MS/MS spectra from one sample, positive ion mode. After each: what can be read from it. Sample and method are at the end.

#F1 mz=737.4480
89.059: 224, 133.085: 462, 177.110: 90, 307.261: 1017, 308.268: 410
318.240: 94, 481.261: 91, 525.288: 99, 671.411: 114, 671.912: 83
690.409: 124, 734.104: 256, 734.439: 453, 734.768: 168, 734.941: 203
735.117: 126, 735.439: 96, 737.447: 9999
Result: Ion formula probably C40H65O12+. A better scan would help confirm this. RT 6.5 min.
Assigned peaks: 89.059 = C4H9O2+ | 133.085 = C6H13O3+ | 177.110 = C8H17O4+ | 307.261 = C20H35O2+ | 481.261 = C22H41O11+ | 525.288 = C24H45O12+ | 671.411 = C39H59O9+ loss of CH6O3 | 737.447 = precursor

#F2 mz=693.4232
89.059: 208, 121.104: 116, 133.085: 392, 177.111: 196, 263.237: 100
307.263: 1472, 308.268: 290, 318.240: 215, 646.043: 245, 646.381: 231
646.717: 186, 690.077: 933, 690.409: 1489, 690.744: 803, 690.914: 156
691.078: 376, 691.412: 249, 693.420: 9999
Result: By mass alone: 133.085 C6H13O3+, 89.059 C4H9O2+. Commonly read as 133.085 (polyethylene glycol unit), though other structures fit. No formula scored well. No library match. RT 6.5 min.

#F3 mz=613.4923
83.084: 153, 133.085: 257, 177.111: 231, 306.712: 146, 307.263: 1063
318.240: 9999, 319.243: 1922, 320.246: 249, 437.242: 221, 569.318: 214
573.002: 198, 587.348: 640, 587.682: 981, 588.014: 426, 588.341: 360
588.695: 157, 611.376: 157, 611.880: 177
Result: A weak lead: FA 18:2;O amide, C18H33NO2, [2M+Na]+. Another ion of the same compound would help confirm this. RT 6.6 min.
Assigned peaks: 307.263 = C20H35O2+ | 318.240 = C18H33NNaO2+

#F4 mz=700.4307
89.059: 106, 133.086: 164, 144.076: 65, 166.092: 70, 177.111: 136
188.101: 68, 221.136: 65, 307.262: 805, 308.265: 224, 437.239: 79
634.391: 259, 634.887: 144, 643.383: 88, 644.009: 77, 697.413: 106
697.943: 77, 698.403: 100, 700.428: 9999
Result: By mass alone: 144.076 C5H10N3O2+, 89.059 C4H9O2+. No formula scored well. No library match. RT 6.7 min.

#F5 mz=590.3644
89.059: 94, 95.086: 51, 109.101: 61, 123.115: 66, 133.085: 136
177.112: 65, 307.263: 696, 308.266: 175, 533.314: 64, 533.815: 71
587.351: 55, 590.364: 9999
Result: By mass alone: 133.085 C6H13O3+, 109.101 C8H13+, 89.059 C4H9O2+. Commonly read as 133.085 (polyethylene glycol unit), though other structures fit. No formula scored well. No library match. RT 6.7 min.

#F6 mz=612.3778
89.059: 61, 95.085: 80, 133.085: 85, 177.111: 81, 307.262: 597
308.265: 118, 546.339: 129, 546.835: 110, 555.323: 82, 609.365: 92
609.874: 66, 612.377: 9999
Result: By mass alone: 133.085 C6H13O3+, 95.085 C7H11+, 89.059 C4H9O2+. No formula scored well. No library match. RT 6.7 min.

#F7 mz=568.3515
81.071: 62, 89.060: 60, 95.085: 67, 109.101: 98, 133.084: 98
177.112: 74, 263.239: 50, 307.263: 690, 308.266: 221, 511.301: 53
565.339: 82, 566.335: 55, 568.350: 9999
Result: By mass alone: 109.101 C8H13+, 95.085 C7H11+, 89.060 C4H9O2+. No formula scored well. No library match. RT 6.7 min.

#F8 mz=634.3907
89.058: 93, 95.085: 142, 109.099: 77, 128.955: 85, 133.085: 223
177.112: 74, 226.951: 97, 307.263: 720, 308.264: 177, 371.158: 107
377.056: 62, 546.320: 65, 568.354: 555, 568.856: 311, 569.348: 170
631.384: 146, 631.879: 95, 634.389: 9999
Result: By mass alone: 133.085 C6H13O3+, 95.085 C7H11+. Commonly read as 133.085 (polyethylene glycol unit), though other structures fit. No formula scored well. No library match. RT 6.7 min.

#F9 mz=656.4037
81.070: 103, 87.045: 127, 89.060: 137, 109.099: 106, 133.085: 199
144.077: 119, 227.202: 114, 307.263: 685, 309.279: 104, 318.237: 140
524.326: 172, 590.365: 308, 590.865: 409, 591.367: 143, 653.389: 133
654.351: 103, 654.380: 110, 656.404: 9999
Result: By mass alone: 133.085 C6H13O3+, 89.060 C4H9O2+, 81.070 C6H9+. Commonly read as 133.085 (polyethylene glycol unit), 89.060 (polyethylene glycol unit), though other structures fit. No formula scored well. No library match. RT 6.7 min.

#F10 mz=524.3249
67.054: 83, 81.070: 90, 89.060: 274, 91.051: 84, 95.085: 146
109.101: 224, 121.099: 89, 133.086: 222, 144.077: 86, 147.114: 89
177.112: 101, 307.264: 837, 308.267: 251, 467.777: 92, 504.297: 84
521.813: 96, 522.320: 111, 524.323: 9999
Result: By mass alone: 133.086 C6H13O3+, 109.101 C8H13+, 95.085 C7H11+, 89.060 C4H9O2+, 81.070 C6H9+, 67.054 C5H7+. Commonly read as 133.086 (polyethylene glycol unit), 89.060 (polyethylene glycol unit), though other structures fit. No formula scored well. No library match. RT 6.8 min.

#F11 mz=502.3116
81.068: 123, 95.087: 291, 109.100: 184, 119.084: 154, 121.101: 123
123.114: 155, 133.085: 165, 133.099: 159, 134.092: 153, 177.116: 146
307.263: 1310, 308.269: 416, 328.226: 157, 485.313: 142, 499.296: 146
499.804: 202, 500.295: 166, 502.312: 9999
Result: By mass alone: 133.085 C6H13O3+, 121.101 C9H13+, 109.100 C8H13+. No formula scored well. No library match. RT 6.8 min.

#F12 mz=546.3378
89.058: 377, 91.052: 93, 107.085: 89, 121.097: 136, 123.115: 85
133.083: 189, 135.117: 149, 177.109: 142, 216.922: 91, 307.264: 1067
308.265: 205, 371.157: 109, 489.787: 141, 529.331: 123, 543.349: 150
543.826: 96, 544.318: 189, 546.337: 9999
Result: By mass alone: 121.097 C4H13N2O2+, 107.085 C8H11+. No formula scored well. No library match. RT 6.8 min.

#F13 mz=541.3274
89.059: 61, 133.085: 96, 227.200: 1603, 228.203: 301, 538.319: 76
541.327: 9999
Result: By mass alone: 133.085 C6H13O3+. Candidate ion formulas, none certain: C31H45N2O6+ (score 0.36, explains 69%). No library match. RT 6.9 min.

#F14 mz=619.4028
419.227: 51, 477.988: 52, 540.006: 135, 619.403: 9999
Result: Ion formula probably C30H60NaO11+. A better scan would help confirm this. RT 7.0 min.

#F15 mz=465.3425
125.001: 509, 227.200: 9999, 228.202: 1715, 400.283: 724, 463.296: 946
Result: C24H49O8+; most likely C24H48O8 as [M+H]+. No structure assigned. Class: Fatty Acyls. RT 7.0 min.
Assigned peaks: 227.200 = C14H27O2+
Candidates for C24H48O8 [M+H]+, with the chance of each: 47% CCCCCCCCCCCC(=O)OCCOCCOCCOCCOCCOCCO | 53% something else

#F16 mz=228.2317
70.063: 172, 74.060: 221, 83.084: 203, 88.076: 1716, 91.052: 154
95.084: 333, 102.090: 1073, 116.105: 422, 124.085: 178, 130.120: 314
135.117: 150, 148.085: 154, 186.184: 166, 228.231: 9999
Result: [M+H]+ of C14H29NO; probably Tetradecanamide, CCCCCCCCCCCCCC(N)=O or a near isomer. A better scan would help confirm this. RT 7.0 min.
Assigned peaks: 74.060 = C3H8NO+ | 88.076 = C4H10NO+ | 102.090 = C5H12NO+ | 186.184 = C11H24NO+ loss of C3H6 | 228.231 = precursor
Candidates for C14H29NO [M+H]+, with the chance of each: 87% Tetradecanamide, CCCCCCCCCCCCCC(N)=O | 13% something else

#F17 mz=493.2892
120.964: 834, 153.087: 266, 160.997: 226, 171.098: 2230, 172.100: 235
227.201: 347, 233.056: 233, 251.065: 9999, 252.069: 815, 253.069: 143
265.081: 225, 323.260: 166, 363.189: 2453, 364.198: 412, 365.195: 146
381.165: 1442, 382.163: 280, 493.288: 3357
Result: C22H47NaO8P+; most likely C22H47O8P as [M+Na]+. No structure assigned. RT 7.0 min.
Assigned peaks: 171.098 = C7H16NaO3+ | 251.065 = C7H17NaO6P+ | 363.189 = C15H33NaO6P+ | 493.288 = precursor

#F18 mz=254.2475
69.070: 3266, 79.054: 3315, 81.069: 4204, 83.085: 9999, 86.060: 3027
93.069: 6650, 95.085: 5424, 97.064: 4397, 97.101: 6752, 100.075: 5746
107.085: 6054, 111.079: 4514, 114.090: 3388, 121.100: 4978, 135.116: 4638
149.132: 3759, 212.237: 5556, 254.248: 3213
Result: C16H32NO+; most likely C16H31NO as [M+H]+. No structure assigned. RT 7.2 min.
Assigned peaks: 69.070 = C5H9+ | 79.054 = C6H7+ | 81.069 = C6H9+ | 83.085 = C6H11+ | 86.060 = C4H8NO+ | 93.069 = C7H9+ | 95.085 = C7H11+ | 97.064 = C6H9O+ | 97.101 = C7H13+ | 100.075 = C5H10NO+ | 107.085 = C8H11+ | 111.079 = C7H11O+ | 114.090 = C6H12NO+ | 121.100 = C9H13+ | 135.116 = C10H15+ | 212.237 = C14H30N+ loss of C2H2O | 254.248 = precursor

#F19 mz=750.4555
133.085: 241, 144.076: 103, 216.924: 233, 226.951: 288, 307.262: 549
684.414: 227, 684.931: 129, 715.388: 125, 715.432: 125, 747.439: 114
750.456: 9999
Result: By mass alone: 144.076 C5H10N3O2+, 133.085 C6H13O3+. Commonly read as 133.085 (polyethylene glycol unit), though other structures fit. No formula scored well. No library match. RT 7.5 min.

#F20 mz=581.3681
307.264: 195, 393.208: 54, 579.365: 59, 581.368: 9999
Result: Ion formula probably C32H53O9+. RT 7.8 min.

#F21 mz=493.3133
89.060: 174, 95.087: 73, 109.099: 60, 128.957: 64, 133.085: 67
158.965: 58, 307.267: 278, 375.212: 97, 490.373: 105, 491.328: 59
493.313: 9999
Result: By mass alone: 133.085 C6H13O3+, 89.060 C4H9O2+. Commonly read as 133.085 (polyethylene glycol unit), 89.060 (polyethylene glycol unit), though other structures fit. No formula scored well. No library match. RT 7.9 min.

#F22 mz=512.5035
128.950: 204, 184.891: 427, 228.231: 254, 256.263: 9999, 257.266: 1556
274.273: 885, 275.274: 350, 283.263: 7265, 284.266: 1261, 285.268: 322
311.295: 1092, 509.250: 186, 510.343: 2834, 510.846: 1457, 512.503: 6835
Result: The ion is C32H66NO3+. A better scan would help confirm this. RT 9.0 min.

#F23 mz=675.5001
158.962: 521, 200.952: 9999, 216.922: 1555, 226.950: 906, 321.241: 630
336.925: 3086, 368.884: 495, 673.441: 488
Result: Likely inorganic or metal-containing ion. RT 9.0 min.

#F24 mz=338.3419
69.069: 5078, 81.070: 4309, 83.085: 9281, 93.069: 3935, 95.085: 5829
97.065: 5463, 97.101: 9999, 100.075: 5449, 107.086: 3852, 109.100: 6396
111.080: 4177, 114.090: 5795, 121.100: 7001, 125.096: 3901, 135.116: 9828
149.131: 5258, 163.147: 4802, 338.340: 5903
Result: C22H44NO+; most likely C22H43NO as [M+H]+. No structure assigned. RT 9.2 min.
Assigned peaks: 69.069 = C5H9+ | 81.070 = C6H9+ | 83.085 = C6H11+ | 93.069 = C7H9+ | 95.085 = C7H11+ | 97.065 = C6H9O+ | 97.101 = C7H13+ | 100.075 = C5H10NO+ | 107.086 = C8H11+ | 109.100 = C8H13+ | 111.080 = C7H11O+ | 114.090 = C6H12NO+ | 121.100 = C9H13+ | 125.096 = C8H13O+ | 135.116 = C10H15+ | 149.131 = C11H17+ | 163.147 = C12H19+ | 338.340 = precursor

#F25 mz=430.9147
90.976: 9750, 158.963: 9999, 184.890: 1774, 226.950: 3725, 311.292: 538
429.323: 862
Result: Probably not a sample metabolite as such: salt cluster ion, C6H6O12Na7+. RT 9.5 min.

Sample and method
Source given for the study: Marine Sediment
Acquired on: impact
Method: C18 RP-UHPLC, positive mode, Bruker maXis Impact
Material: marine reef sediment
Extract: 50% methanol
Study: SEED Sediment Samples Dec 2018
Tags: Marine Sediment, Reef, Soil
MassIVE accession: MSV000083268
